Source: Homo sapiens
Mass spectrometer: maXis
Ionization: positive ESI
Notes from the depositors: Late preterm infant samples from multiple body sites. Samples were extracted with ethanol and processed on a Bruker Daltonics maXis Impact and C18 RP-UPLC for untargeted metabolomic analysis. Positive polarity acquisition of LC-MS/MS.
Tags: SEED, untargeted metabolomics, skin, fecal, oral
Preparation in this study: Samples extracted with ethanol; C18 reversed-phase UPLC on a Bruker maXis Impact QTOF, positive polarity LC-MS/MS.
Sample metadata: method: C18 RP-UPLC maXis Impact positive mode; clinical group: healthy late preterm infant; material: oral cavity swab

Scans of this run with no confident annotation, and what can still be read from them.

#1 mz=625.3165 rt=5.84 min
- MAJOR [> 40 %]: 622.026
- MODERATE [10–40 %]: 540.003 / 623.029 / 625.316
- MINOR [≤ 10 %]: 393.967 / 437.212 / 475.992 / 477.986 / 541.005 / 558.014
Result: Ion formula probably C30H50NaO12+. A better scan would help confirm this. Much of the strong signal is not assigned to this ion.

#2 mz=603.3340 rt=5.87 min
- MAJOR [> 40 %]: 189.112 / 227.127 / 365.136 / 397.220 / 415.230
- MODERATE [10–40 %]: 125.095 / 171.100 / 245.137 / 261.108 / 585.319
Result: Ion formula probably C30H51O12+. Another ion of the same compound would help confirm this.
Fragment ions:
125.095: C8H13O+
171.100: C9H15O3+
189.112: C9H17O4+
227.127: C12H19O4+
245.137: C12H21O5+
397.220: C21H33O7+
415.230: C21H35O8+

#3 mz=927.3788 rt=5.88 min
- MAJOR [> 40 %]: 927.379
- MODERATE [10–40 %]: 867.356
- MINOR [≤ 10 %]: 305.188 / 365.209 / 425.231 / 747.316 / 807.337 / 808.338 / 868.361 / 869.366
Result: Losses from the precursor: C2H4O2 to 867.356, C6H12O6 to 747.316.

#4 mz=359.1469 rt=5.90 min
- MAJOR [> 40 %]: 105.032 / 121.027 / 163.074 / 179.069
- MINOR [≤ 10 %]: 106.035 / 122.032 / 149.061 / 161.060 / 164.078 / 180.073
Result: Ion C20H23O6+, likely [M+H]+ of C20H22O6; structure open. Likely class: Benzene and substituted derivatives. A better scan would help confirm this.
Fragment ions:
105.032: C7H5O+
121.027: C7H5O2+
163.074: C10H11O2+
179.069: C10H11O3+

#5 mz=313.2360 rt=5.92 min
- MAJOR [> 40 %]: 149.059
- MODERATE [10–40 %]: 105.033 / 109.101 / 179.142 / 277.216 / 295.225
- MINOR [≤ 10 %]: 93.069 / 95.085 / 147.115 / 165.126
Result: The ion is C18H33O4+. A better scan would help confirm this.
Fragment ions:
93.069: C7H9+
95.085: C7H11+
105.033: C7H5O+
109.101: C8H13+
147.115: C11H15+
149.059: C9H9O2+
165.126: C11H17O+
179.142: C12H19O+
277.216: C18H29O2+ loss of 2 H2O
295.225: C18H31O3+ loss of H2O

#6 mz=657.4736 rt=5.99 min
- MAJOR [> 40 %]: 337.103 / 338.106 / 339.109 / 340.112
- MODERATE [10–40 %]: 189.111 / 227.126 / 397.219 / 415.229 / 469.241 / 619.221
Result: Ion formula probably C33H69O12+. The call may need more than this one scan.

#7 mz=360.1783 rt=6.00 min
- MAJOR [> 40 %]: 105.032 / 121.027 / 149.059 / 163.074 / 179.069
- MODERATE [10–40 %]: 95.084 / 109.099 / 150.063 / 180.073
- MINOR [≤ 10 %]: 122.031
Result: The ion is C20H26NO5+. A better scan would help confirm this.
Fragment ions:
105.032: C7H5O+
121.027: C7H5O2+
149.059: C9H9O2+
163.074: C10H11O2+
179.069: C10H11O3+

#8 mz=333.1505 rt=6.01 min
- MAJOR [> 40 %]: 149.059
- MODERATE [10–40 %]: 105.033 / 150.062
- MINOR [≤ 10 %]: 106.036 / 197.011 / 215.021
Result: [M+NH4]+ of C18H18O5; best candidate, uncertain: Diethylene glycol dibenzoate, O=C(OCCOCCOC(=O)c1ccccc1)c1ccccc1. The selected precursor is its M+1 isotope peak.

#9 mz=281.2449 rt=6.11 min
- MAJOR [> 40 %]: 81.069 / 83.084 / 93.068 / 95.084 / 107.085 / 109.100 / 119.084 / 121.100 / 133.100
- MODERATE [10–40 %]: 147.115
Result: Tentative formulas, best first: C18H33O2+, score 0.50. If C18H33O2+: main product ions: 121.100 C9H13+, 119.084 C9H11+, 109.100 C8H13+, 107.085 C8H11+, 95.084 C7H11+, 93.068 C7H9+, 83.084 C6H11+, 81.069 C6H9+.

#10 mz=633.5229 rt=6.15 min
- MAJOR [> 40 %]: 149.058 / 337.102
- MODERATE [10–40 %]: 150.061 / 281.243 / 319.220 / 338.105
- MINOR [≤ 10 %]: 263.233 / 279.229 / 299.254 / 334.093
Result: Ion formula probably C36H73O8+. A better scan would help confirm this. Much of the strong signal is not assigned to this ion.

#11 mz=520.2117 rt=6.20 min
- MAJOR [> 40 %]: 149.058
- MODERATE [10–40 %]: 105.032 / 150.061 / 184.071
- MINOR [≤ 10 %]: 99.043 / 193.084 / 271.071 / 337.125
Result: Ion formula probably C26H34NO10+. A better scan would help confirm this. Much of the strong signal is not assigned to this ion.

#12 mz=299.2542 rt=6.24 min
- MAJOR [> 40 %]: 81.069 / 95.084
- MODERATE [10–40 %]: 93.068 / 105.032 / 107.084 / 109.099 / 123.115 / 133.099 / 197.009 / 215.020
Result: No annotation.

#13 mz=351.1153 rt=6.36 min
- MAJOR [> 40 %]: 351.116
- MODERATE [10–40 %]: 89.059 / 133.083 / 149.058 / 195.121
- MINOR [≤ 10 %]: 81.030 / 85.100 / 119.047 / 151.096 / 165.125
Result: Small ions: 89.059 C4H9O2+, 85.100 C6H13+. Often a marker: 89.059 (polyethylene glycol unit); isomers are possible.

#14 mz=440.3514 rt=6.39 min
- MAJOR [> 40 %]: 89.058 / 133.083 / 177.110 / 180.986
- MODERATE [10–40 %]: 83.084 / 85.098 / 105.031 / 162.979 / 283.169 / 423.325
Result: Losses from the precursor: NH3 to 423.325. Small ions: 89.058 C4H9O2+, 83.084 C6H11+. Often a marker: 89.058 (polyethylene glycol unit); isomers are possible.

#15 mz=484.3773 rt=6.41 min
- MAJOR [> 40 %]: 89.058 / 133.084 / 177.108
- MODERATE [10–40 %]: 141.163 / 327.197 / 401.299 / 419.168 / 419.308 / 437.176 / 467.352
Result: Losses from the precursor: NH3 to 467.352. Small ions: 141.163 C10H21+, 89.058 C4H9O2+. Often a marker: 89.058 (polyethylene glycol unit); isomers are possible.

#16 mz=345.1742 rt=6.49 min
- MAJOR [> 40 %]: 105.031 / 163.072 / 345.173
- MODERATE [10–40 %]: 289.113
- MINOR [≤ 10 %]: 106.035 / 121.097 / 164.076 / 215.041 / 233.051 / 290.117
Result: Ion formula probably C20H25O5+. The call may need more than this one scan. Much of the strong signal is not assigned to this ion.

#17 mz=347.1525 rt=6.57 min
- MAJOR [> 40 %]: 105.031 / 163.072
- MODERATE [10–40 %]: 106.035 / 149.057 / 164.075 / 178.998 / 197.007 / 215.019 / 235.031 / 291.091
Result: Ion formula probably C19H23O6+. The call may need more than this one scan. Much of the strong signal is not assigned to this ion.

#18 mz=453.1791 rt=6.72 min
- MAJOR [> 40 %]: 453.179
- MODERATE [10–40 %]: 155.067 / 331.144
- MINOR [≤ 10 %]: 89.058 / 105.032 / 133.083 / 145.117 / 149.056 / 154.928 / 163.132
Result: Small ions: 163.132 C8H19O3+, 89.058 C4H9O2+. Often a marker: 89.058 (polyethylene glycol unit); isomers are possible.

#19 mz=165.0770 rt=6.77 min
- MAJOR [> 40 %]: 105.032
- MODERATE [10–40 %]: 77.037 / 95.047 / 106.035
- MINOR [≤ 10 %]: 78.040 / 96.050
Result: Tentative formulas, best first: C7H9N4O+, score 0.12.

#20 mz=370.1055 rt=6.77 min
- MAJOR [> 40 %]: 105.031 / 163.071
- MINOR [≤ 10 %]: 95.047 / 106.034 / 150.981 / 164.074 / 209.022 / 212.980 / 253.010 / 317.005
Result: Ion formula probably C18H21KNO5+. Another ion of the same compound would help confirm this.

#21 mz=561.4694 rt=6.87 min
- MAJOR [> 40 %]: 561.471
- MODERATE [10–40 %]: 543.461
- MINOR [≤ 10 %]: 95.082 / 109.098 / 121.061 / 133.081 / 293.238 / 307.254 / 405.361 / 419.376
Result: Losses from the precursor: H2O to 543.461.

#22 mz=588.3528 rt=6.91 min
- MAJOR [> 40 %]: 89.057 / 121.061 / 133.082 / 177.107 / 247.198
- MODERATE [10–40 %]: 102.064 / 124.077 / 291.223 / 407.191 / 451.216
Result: No annotation.

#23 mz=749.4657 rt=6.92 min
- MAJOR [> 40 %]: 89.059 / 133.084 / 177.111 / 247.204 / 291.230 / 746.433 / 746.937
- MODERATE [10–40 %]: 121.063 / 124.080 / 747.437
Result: Small ions: 89.059 C4H9O2+. Often a marker: 89.059 (polyethylene glycol unit); isomers are possible.

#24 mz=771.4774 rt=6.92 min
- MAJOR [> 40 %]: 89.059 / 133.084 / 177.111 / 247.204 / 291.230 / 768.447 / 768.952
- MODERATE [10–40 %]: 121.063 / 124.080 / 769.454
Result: Small ions: 89.059 C4H9O2+. Often a marker: 89.059 (polyethylene glycol unit); isomers are possible.

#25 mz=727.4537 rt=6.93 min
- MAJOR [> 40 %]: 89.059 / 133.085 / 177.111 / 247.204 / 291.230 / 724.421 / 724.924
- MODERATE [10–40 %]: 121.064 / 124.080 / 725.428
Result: Small ions: 89.059 C4H9O2+. Often a marker: 89.059 (polyethylene glycol unit); isomers are possible.

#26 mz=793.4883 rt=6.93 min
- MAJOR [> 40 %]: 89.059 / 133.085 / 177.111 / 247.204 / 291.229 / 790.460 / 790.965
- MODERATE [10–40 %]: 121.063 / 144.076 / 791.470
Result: Small ions: 89.059 C4H9O2+. Often a marker: 89.059 (polyethylene glycol unit); isomers are possible.

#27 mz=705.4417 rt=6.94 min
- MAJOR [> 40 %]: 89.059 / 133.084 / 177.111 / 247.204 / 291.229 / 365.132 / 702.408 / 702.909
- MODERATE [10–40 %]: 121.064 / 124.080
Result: Small ions: 89.059 C4H9O2+. Often a marker: 89.059 (polyethylene glycol unit); isomers are possible.

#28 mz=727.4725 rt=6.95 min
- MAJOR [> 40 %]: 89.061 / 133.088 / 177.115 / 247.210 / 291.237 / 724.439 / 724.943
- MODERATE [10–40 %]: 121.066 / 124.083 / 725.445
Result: Small ions: 89.061 C4H9O2+. Often a marker: 89.061 (polyethylene glycol unit); isomers are possible.

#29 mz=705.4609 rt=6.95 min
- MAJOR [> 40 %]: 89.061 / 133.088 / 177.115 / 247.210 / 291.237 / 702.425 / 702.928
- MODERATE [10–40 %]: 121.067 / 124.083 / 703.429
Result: Small ions: 89.061 C4H9O2+. Often a marker: 89.061 (polyethylene glycol unit); isomers are possible.

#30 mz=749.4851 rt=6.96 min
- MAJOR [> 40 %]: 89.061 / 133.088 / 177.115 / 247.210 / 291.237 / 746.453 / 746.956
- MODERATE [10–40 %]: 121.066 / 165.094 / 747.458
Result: Small ions: 89.061 C4H9O2+. Often a marker: 89.061 (polyethylene glycol unit); isomers are possible.
